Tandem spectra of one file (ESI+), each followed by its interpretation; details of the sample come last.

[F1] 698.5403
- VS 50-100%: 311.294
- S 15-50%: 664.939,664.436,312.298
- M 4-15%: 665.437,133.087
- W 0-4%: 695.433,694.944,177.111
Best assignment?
[M+NH4]+ of C36H72O11; a weak lead is CCCCCCCCCCCCCCCCCC(=O)OCCOCCOCCOCCOCCOCCOCCOCCOCCO or something close to it. A better scan would help confirm this. (p = 0.59). Elutes at 10.9 min.
Possible structures for C36H72O11 [M+NH4]+ (probability): 0.59 CCCCCCCCCCCCCCCCCC(=O)OCCOCCOCCOCCOCCOCCOCCOCCOCCO; 0.41 other
Peak assignments: 311.294 C20H39O2+

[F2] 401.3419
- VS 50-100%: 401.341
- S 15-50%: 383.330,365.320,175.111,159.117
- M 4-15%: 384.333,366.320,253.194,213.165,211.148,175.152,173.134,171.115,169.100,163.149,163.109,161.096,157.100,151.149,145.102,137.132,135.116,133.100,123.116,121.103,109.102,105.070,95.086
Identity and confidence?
[M+H]+ of C27H44O2; probably 7-Oxocholesterol, CC(C)CCCC(C)C1CCC2C3C(=O)C=C4CC(O)CCC4(C)C3CCC12C or a near isomer. A better scan would help confirm this. (p = 0.77). Elutes at 10.9 min.
Possible structures for C27H44O2 [M+H]+ (probability): 0.40 7-Oxocholesterol, CC(C)CCCC(C)C1CCC2C3C(=O)C=C4CC(O)CCC4(C)C3CCC12C; 0.05 CC(C)CCCC(C)C1CCC2C3C(=O)C=C4CCCC(O)C4(C)C3CCC12C; 0.05 CC1=C(C=CC2=CCCC3(C)C2CCC3C(C)CCCC(C)C)CC(O)CC1O; 0.05 C=C1CCC(O)CC1=CC=C1CC(O)CC2(C)C1CCC2C(C)CCCC(C)C; 0.45 other
Peak assignments: 95.086 C7H11+; 105.070 C8H9+; 109.102 C8H13+; 123.116 C9H15+; 135.116 C10H15+; 137.132 C10H17+; 145.102 C11H13+; 151.149 C11H19+; 157.100 C12H13+; 159.117 C12H15+; 161.096 C11H13O+; 163.149 C12H19+; 169.100 C13H13+; 171.115 C13H15+; 173.134 C13H17+; 175.111 C12H15O+; 211.148 C16H19+; 213.165 C16H21+; 365.320 C27H41+; 383.330 C27H43O+; 401.341 precursor

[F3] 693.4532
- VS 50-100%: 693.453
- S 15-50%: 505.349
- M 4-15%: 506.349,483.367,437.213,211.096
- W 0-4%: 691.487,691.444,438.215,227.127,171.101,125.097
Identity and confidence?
Ion formula probably C37H66NaO10+. Elutes at 11.0 min.
Peak assignments: 125.097 C8H13O+; 437.213 C21H34NaO8+; 693.453 precursor

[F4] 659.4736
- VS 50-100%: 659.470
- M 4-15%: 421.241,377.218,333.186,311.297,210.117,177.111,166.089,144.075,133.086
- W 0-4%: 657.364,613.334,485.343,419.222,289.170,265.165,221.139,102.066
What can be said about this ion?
[M+Na]+ of C34H68O10; a weak lead is CCCCCCCCCCCCCCCCCC(=O)OCCOCCOCCOCCOCCOCCOCCOCCO or something close to it. A better scan would help confirm this. (p = 0.54). Elutes at 11.0 min.
Possible structures for C34H68O10 [M+Na]+ (probability): 0.54 CCCCCCCCCCCCCCCCCC(=O)OCCOCCOCCOCCOCCOCCOCCOCCO; 0.46 other
Peak assignments: 265.165 C12H25O6+; 311.297 C20H39O2+; 419.222 C18H36NaO9+; 485.343 C25H50NaO7+; 659.470 precursor

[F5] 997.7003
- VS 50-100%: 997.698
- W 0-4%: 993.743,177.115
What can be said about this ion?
Ion formula probably C50H102NaO17+. Another ion of the same compound would help confirm this. Elutes at 11.2 min.

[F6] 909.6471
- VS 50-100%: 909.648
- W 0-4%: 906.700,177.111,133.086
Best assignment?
Likely formula C46H94O15 ([M+Na]+, ion C46H94NaO15+). Another ion of the same compound would help confirm this. (p = 0.73). Elutes at 11.2 min.

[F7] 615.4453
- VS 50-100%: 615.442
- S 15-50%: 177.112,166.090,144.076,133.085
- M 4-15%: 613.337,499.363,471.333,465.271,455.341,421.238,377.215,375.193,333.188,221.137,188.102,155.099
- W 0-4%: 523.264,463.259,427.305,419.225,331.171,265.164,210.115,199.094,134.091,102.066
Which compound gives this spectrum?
Ion formula probably C32H64NaO9+. Another ion of the same compound would help confirm this. (p = 0.69). Elutes at 11.0 min.
Peak assignments: 265.164 C12H25O6+; 419.225 C18H36NaO9+; 427.305 C22H44NaO6+; 471.333 C24H48NaO7+; 499.363 C26H52NaO7+; 615.442 precursor

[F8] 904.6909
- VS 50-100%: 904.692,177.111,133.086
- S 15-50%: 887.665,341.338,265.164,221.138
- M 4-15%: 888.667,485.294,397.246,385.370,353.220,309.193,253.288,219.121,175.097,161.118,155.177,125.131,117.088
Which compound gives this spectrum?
[M+NH4]+ of C46H94O15; a weak lead is CCCCCCCCCCCCCCCCCCOCCOCCOCCOCCOCCOCCOCCOCCOCCOCCOCCOCCOCCOCCO or something close to it. (p = 0.50). Elutes at 11.2 min.
Possible structures for C46H94O15 [M+NH4]+ (probability): 0.35 CCCCCCCCCCCCCCCCCCOCCOCCOCCOCCOCCOCCOCCOCCOCCOCCOCCOCCOCCOCCO; 0.65 other
Peak assignments: 125.131 C9H17+; 161.118 C8H17O3+; 175.097 C8H15O4+; 219.121 C10H19O5+; 221.138 C10H21O5+; 253.288 C18H37+; 265.164 C12H25O6+; 309.193 C14H29O7+; 341.338 C22H45O2+; 385.370 C24H49O3+; 887.665 C46H95O15+; 888.667 C45H94NO15+; 904.692 precursor

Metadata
Species named by the depositors: Homo sapiens
Mass spectrometer: maXis
Preparation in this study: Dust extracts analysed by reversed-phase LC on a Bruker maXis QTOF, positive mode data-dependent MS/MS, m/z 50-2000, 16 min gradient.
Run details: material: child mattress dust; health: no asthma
Study: Mattress Dust
